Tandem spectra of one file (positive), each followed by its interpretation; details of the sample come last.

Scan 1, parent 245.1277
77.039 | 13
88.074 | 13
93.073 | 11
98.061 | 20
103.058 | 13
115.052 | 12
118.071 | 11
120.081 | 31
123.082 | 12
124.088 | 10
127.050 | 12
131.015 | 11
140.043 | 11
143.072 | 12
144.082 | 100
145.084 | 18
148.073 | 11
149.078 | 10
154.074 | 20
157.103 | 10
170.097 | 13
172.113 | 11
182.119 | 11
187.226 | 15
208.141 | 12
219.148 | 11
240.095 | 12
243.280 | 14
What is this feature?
Ion C14H17N2O2+, likely [M+H]+ of C14H16N2O2; structure open. It comes off at 292 s.
Fragment ions: 172.113: C12H14N+ (loss of C2H3NO2); 170.097: C12H12N+ (loss of C2H5NO2); 157.103: C12H13+ (loss of C2H4N2O2); 144.082: C10H10N+; 127.050: C5H7N2O2+; 123.082: C8H11O+; 120.081: C8H10N+; 98.061: C5H8NO+; 77.039: C6H5+

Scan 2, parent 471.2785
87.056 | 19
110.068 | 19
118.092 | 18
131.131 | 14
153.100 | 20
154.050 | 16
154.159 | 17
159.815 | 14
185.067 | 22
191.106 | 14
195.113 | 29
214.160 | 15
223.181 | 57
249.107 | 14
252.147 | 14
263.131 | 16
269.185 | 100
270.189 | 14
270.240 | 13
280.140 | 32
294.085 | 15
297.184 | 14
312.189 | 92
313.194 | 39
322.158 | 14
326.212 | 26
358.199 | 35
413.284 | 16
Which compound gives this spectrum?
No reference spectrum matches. No formula scored well. Small ions: 154.159 C10H20N+, 131.131 C5H15N4+, 87.056 C3H7N2O+. It comes off at 294 s.

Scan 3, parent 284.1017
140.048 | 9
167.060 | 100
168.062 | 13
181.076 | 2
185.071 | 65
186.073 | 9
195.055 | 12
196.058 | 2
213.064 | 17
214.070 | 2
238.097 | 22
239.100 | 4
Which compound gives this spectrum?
Tentatively 2-(9H-pyrido[3,4-b]indole-3-carbonylamino)propanoic acid, CC(NC(=O)c1cc2c(cn1)[nH]c1ccccc12)C(=O)O (C15H13N3O3, [M+H]+). Likely class: Indoles and derivatives. It comes off at 295 s.
Chance of each structure for C15H13N3O3 [M+H]+: 2-(9H-pyrido[3,4-b]indole-3-carbonylamino)propanoic acid, CC(NC(=O)c1cc2c(cn1)[nH]c1ccccc12)C(=O)O (0.51); CC(NC(=O)c1nccc2c1[nH]c1ccccc12)C(=O)O (in silico) (0.08); none of these (0.41)
Fragment ions: 238.097: C14H12N3O+ (loss of CH2O2); 213.064: C12H9N2O2+ (loss of C3H5NO); 195.055: C12H7N2O+ (loss of C3H7NO2); 185.071: C11H9N2O+ (loss of C4H5NO2); 167.060: C11H7N2+; 140.048: C10H6N+

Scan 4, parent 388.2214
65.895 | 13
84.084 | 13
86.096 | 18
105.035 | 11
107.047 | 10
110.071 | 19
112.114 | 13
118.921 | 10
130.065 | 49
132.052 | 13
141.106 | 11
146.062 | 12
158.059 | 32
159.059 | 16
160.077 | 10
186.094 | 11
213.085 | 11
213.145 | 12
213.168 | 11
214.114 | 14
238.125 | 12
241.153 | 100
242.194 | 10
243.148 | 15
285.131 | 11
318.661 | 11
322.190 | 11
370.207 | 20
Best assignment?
Ion formula probably C21H30N3O4+. A better scan would help confirm this. It comes off at 299 s.
Fragment ions: 322.190: C20H24N3O+ (loss of CH6O3); 243.148: C15H19N2O+; 241.153: C12H21N2O3+; 238.125: C16H16NO+; 213.085: C9H13N2O4+; 160.077: C10H10NO+; 158.059: C10H8NO+; 130.065: C9H8N+; 112.114: C7H14N+; 110.071: C5H8N3+; 107.047: C2H7N2O3+; 105.035: C7H5O+; 86.096: C5H12N+

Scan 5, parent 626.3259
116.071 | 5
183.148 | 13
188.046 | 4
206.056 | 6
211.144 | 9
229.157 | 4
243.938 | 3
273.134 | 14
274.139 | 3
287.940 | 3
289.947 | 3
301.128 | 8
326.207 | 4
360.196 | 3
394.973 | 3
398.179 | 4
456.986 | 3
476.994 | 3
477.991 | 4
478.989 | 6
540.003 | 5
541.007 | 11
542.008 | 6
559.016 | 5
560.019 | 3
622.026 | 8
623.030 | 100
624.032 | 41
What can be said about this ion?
Ion C31H44N7O7+, likely [M+H]+ of C31H43N7O7; structure open. Much of the strong signal is not assigned to this ion. It comes off at 300 s.

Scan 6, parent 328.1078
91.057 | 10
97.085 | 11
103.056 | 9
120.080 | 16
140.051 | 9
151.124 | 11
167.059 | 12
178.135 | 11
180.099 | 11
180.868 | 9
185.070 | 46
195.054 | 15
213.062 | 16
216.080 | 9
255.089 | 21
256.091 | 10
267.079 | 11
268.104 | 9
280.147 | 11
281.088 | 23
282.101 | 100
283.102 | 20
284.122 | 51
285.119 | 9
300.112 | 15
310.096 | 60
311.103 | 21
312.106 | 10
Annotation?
Ion C20H14N3O2+, likely [M+H]+ of C20H13N3O2; structure open. It comes off at 302 s.
Chance of each structure for C20H13N3O2 [M+H]+: 1-(1H-indol-3-yl)-9H-pyrido[3,4-b]indole-3-carboxylic acid, O=C(O)c1cc2c([nH]c3ccccc32)c(-c2c[nH]c3ccccc23)n1 (0.45); Bisindolylmaleimide, O=C1N=C(O)C(c2c[nH]c3ccccc23)=C1c1c[nH]c2ccccc12 (0.03); none of these (0.52)
Fragment ions: 310.096: C20H12N3O+ (loss of H2O); 300.112: C19H14N3O+ (loss of CO); 282.101: C19H12N3+ (loss of CH2O2); 216.080: C16H10N+; 195.054: C12H7N2O+; 185.070: C11H9N2O+; 167.059: C11H7N2+; 140.051: C10H6N+; 103.056: C8H7+

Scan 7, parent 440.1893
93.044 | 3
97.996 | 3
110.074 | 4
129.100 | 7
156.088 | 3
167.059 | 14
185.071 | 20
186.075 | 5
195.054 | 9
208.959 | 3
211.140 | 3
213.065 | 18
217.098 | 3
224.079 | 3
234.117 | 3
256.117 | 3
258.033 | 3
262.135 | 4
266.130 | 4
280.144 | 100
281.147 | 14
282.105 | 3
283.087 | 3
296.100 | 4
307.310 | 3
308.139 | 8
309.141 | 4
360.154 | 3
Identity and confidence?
Ion C22H26N5O5+, likely [M+H]+ of C22H25N5O5; structure open. It comes off at 305 s.
Chance of each structure for C22H25N5O5 [M+H]+: CC(C)CC(NC(=O)c1cc2c(cn1)[nH]c1ccccc12)C(=O)NC(CC(N)=O)C(=O)O (in silico) (0.18); none of these (0.82)
Fragment ions: 308.139: C18H18N3O2+; 262.135: C17H16N3+; 213.065: C12H9N2O2+; 195.054: C12H7N2O+; 185.071: C11H9N2O+; 167.059: C11H7N2+

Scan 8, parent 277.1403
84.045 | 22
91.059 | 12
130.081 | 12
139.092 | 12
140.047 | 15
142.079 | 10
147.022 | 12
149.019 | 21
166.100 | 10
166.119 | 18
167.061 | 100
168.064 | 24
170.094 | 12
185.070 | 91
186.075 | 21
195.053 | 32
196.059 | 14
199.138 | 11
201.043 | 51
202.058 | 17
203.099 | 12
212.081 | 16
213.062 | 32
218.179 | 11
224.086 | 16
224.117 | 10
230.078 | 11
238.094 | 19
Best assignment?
Ion formula probably C14H22NaO4+. This ion alone may not settle the call. Much of the strong signal is not assigned to this ion. It comes off at 309 s.

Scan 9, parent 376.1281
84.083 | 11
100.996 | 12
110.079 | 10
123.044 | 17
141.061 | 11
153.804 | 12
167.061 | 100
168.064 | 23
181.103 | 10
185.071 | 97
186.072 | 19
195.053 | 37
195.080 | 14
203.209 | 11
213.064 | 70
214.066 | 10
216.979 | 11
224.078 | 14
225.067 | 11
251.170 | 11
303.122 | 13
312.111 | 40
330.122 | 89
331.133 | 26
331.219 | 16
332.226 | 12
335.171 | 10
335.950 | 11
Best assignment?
Ion formula probably C21H18N3O4+. It comes off at 313 s.
Chance of each structure for C21H17N3O4 [M+H]+: O=C(NC(Cc1ccc(O)cc1)C(=O)O)c1cc2c(cn1)[nH]c1ccccc12 (0.15); CCOc1ccccc1-n1c(O)c(C=C2C=Nc3ccccc32)c(=O)[nH]c1=O (0.05); none of these (0.80)
Fragment ions: 330.122: C20H16N3O2+ (loss of CH2O2); 225.067: C13H9N2O2+; 213.064: C12H9N2O2+; 195.080: C14H11O+; 185.071: C11H9N2O+; 181.103: C14H13+; 167.061: C11H7N2+; 123.044: C7H7O2+

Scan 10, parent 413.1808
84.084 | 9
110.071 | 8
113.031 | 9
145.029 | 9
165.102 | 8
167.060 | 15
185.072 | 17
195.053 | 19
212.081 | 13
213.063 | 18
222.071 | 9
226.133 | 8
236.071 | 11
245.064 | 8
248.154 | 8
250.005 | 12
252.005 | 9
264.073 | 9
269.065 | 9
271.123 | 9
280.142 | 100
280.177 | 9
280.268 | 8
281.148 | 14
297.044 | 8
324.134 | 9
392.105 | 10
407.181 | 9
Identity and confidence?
Ion C21H25N4O5+, likely [M+H]+ of C21H24N4O5; structure open. A better scan would help confirm this. It comes off at 315 s.
Fragment ions: 324.134: C18H18N3O3+ (loss of C3H7NO2); 271.123: C19H15N2+; 269.065: C13H9N4O3+; 236.071: C15H10NO2+; 226.133: C14H16N3+; 213.063: C7H9N4O4+; 212.081: C12H10N3O+; 185.072: C11H9N2O+; 167.060: C11H7N2+; 165.102: C9H13N2O+; 145.029: C9H5O2+; 110.071: C5H8N3+

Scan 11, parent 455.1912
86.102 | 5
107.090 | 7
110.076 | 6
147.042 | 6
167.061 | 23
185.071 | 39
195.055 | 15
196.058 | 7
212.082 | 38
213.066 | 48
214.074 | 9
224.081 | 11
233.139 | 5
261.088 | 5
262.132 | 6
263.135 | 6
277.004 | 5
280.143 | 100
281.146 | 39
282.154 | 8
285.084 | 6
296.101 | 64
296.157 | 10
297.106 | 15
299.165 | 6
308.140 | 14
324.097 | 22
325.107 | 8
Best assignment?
Ion formula probably C23H27N4O6+. It comes off at 320 s.
Fragment ions: 324.097: C17H14N3O4+; 308.140: C18H18N3O2+; 299.165: C19H23O3+; 296.101: C16H14N3O3+; 280.143: C17H18N3O+; 263.135: C9H19N4O5+; 261.088: C13H13N2O4+; 224.081: C13H10N3O+; 213.066: C12H9N2O2+; 212.082: C12H10N3O+; 195.055: C12H7N2O+; 185.071: C11H9N2O+; 167.061: C11H7N2+; 147.042: C4H7N2O4+

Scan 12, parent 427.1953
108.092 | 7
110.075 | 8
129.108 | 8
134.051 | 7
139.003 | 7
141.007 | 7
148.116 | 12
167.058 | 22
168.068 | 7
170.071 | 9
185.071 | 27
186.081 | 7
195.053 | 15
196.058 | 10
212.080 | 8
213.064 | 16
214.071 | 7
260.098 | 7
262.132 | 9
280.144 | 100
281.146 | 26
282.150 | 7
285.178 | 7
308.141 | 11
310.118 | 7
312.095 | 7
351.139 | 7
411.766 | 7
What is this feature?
Ion C22H27N4O5+, likely [M+H]+ of C22H26N4O5; structure open. A better scan would help confirm this. It comes off at 325 s.
Chance of each structure for C22H26N4O5 [M+H]+: CC(C)CC(NC(=O)c1cc2c(cn1)[nH]c1ccccc12)C(=O)NC(C(=O)O)C(C)O (0.28); CCC(C)C(NC(=O)c1cc2c(cn1)[nH]c1ccccc12)C(=O)NC(C(=O)O)C(C)O (0.24); none of these (0.48)
Fragment ions: 312.095: C16H14N3O4+; 310.118: C17H16N3O3+; 308.141: C18H18N3O2+; 280.144: C17H18N3O+; 262.132: C17H16N3+; 214.071: C9H12NO5+; 185.071: C11H9N2O+; 170.071: C10H8N3+

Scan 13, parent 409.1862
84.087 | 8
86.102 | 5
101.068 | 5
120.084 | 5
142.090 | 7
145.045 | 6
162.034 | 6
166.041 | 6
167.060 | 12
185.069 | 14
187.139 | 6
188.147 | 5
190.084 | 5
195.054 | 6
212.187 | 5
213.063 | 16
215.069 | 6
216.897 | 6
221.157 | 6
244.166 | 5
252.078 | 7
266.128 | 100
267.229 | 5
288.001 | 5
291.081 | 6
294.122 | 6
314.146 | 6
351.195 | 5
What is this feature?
[M+H]+ of C22H24N4O4; a weak lead is CC(C)C(NC(=O)c1cc2c(cn1)[nH]c1ccccc12)C(=O)N1CCCC1C(=O)O or something close to it. A better scan would help confirm this. It comes off at 329 s.
Chance of each structure for C22H24N4O4 [M+H]+: CC(C)C(NC(=O)c1cc2c(cn1)[nH]c1ccccc12)C(=O)N1CCCC1C(=O)O (0.56); none of these (0.44)
Fragment ions: 294.122: C17H16N3O2+; 266.128: C16H16N3O+; 252.078: C14H10N3O2+; 213.063: C7H9N4O4+; 190.084: C6H12N3O4+; 185.069: C11H9N2O+; 167.060: C11H7N2+

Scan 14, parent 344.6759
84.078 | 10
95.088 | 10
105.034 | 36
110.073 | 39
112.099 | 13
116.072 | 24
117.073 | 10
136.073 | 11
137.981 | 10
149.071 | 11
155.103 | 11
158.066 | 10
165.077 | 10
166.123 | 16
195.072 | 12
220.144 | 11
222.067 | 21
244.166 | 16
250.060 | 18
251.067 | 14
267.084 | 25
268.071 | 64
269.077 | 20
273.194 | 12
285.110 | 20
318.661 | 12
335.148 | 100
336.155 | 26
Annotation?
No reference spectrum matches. No formula scored well. Small ions: 116.072 C5H10NO2+. It comes off at 335 s.

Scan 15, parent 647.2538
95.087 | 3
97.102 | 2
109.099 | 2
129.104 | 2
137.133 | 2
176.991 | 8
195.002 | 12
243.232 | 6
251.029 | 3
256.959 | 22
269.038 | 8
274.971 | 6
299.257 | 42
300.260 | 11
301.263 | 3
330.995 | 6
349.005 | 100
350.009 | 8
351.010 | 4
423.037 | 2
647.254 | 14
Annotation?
Ion C24H50NaO14P2+, likely [M+Na]+ of C24H50O14P2; structure open. It comes off at 336 s.

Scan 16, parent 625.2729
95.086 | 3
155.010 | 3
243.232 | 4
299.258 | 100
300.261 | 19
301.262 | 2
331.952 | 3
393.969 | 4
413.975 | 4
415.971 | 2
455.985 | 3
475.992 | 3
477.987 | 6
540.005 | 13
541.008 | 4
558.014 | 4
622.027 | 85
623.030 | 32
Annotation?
Ion C24H51O14P2+, likely [M+H]+ of C24H50O14P2; structure open. Much of the strong signal is not assigned to this ion. It comes off at 337 s.

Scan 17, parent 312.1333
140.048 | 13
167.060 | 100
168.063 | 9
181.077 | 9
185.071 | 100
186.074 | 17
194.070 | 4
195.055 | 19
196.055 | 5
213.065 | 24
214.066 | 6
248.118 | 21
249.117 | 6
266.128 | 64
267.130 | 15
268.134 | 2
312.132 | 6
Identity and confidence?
Tentatively CC(C)C(NC(=O)c1cc2c(cn1)[nH]c1ccccc12)C(=O)O (C17H17N3O3, [M+H]+). It comes off at 339 s.
Chance of each structure for C17H17N3O3 [M+H]+: CC(C)C(NC(=O)c1cc2c(cn1)[nH]c1ccccc12)C(=O)O (0.58); CC(C)C(NC(=O)c1nccc2c1[nH]c1ccccc12)C(=O)O (in silico) (0.05); none of these (0.37)
Fragment ions: 312.132: C17H18N3O3+ precursor; 266.128: C16H16N3O+ (loss of CH2O2); 248.118: C16H14N3+ (loss of CH2O2 + H2O); 213.065: C12H9N2O2+ (loss of C5H9NO); 195.055: C12H7N2O+; 194.070: C12H8N3+; 185.071: C11H9N2O+; 181.077: C12H9N2+; 167.060: C11H7N2+; 140.048: C10H6N+

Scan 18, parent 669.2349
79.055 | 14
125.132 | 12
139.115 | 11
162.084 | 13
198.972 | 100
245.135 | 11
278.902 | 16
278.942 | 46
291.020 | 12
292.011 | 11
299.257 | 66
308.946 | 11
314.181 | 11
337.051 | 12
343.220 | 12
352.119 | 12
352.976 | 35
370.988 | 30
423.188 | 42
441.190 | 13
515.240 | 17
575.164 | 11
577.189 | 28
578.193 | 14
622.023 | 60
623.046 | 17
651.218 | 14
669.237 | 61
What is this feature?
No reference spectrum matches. No formula scored well. Small ions: 125.132 C9H17+, 79.055 C6H7+. It comes off at 343 s.

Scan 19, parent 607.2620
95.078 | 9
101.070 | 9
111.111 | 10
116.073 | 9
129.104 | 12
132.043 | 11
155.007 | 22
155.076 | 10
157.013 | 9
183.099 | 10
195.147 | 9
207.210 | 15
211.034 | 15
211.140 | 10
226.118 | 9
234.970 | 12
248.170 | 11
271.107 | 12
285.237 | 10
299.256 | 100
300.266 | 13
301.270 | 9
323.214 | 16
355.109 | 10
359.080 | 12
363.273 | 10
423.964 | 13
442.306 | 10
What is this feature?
Ion formula probably C24H49O13P2+. This ion alone may not settle the call. It comes off at 344 s.
Fragment ions: 363.273: C19H39O6+; 355.109: C13H25O7P2+; 301.270: C18H37O3+; 299.256: C18H35O3+; 271.107: C13H20O4P+; 207.210: C15H27+; 157.013: C6H5O5+

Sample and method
Source given for the study: environmental samples
Acquired on: maXis
Preparation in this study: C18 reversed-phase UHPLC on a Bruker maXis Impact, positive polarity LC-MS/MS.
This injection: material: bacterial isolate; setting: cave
Study: Cave Bacteria Metabolic Profiling
Accession: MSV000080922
